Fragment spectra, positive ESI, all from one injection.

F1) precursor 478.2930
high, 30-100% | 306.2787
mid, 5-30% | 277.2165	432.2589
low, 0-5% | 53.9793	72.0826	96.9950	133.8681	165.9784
Tentatively GP-NAE 18:2, CCCCCC=CCC=CCCCCCCCC(=O)NCCOP(=O)(O)OCC(O)CO or a related isomer (C23H44NO7P, [M+H]+). Likely class: Glycerophospholipids. Estimated probability 0.65. tR 14.1 min.
Ranked candidates for C23H44NO7P [M+H]+: GP-NAE 18:2, CCCCCC=CCC=CCCCCCCCC(=O)NCCOP(=O)(O)OCC(O)CO 0.65; CCCCCC=CCC=CCCCCCCCC(=O)C(CN)OP(=O)(O)OCC(O)CO 0.03; none of these 0.32
Peaks: 277.2165: C18H29O2+; 306.2787: C20H36NO+

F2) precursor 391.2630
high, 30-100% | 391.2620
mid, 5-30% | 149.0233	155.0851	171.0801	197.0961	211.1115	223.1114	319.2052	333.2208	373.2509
Best ion formula, uncertain: C27H35O2+. Estimated probability 0.76. tR 14.2 min.
Peaks: 155.0851: C12H11+; 171.0801: C12H11O+; 197.0961: C14H13O+; 211.1115: C15H15O+; 223.1114: C16H15O+; 319.2052: C23H27O+ (loss of C4H8O); 333.2208: C24H29O+ (loss of C3H6O); 391.2620: C27H35O2+ precursor

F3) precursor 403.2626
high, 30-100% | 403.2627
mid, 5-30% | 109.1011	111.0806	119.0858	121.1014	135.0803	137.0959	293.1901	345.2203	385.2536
Best ion formula, uncertain: C28H35O2+. Estimated probability 0.72. tR 14.2 min.
Peaks: 109.1011: C8H13+; 111.0806: C7H11O+; 119.0858: C9H11+; 135.0803: C9H11O+; 137.0959: C9H13O+; 293.1901: C21H25O+; 345.2203: C25H29O+ (loss of C3H6O); 385.2536: C28H33O+ (loss of H2O); 403.2627: C28H35O2+ precursor

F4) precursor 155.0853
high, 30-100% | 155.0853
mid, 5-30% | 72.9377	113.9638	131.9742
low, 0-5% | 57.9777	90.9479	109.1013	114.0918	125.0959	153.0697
Best ion formula, uncertain: C12H11+. Possibly formed in the source. tR 14.2 min.

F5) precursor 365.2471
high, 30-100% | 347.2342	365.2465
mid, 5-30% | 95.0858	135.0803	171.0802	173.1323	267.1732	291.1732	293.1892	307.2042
Ion formula C25H33O2+; adduct and structure open. tR 14.2 min.

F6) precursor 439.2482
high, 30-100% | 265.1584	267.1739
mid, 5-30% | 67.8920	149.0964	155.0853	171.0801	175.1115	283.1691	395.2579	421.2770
Best ion formula, uncertain: C27H35O5+. Likely class: Steroids and steroid derivatives. Estimated probability 0.83. tR 14.3 min.
Peaks: 149.0964: C10H13O+; 155.0853: C12H11+; 171.0801: C12H11O+; 175.1115: C12H15O+; 265.1584: C19H21O+; 267.1739: C19H23O+; 283.1691: C19H23O2+; 395.2579: C26H35O3+ (loss of CO2)

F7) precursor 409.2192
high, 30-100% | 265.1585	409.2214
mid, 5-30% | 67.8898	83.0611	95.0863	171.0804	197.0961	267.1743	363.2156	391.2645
C20H34NaO7+; most likely C20H34O7 as [M+Na]+. No structure assigned. Another ion of the same compound would help confirm this. Estimated probability 0.70. tR 14.3 min.
Peaks: 95.0863: C7H11+; 171.0804: C12H11O+; 197.0961: C14H13O+; 265.1585: C19H21O+; 267.1743: C19H23O+; 409.2214: C20H34NaO7+ precursor

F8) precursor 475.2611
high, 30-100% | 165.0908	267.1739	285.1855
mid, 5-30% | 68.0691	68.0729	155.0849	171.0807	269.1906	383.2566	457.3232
Not annotated. tR 14.4 min.

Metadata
Source: Solanum capsicoides
Instrument: Q Exactive Plus
Preparation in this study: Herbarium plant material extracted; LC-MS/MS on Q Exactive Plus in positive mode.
Study design: Herbarium leaf specimens from 15 Solanum species were profiled by untargeted LC-MS/MS. The design is a survey of species chemistry, with no treatment groups.
Run details: method: positive mode, Q Exactive Plus; material: herbarium plant specimen
Dataset: RFA Herbarium Solanum samples 2018
